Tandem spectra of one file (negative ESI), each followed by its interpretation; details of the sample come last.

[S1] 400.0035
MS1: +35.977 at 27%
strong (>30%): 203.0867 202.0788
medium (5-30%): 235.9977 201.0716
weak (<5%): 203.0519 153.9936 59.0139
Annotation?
Likely copper adduct ion: CuC12H17O11-. tR 146 s. Collision energy 40.

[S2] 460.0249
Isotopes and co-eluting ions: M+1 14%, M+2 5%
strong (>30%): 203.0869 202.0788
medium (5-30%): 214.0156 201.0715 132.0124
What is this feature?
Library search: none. No formula scored well. tR 146 s. Collision energy 40.

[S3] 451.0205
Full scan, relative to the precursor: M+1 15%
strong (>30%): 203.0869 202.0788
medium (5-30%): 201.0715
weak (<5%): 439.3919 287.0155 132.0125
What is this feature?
Likely copper adduct ion: CuC18H16N2O8-. tR 147 s. Collision energy 40.

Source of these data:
Mass spectrometer: Thermo Orbitrap Exploris 120
Run type: pooled QC
Sample metadata: chromatography: HILIC; Atlantis Premier BEH Z-HILIC Column (2.1 × 100 mm, 1.7 μm); material: Tumor cells
Study: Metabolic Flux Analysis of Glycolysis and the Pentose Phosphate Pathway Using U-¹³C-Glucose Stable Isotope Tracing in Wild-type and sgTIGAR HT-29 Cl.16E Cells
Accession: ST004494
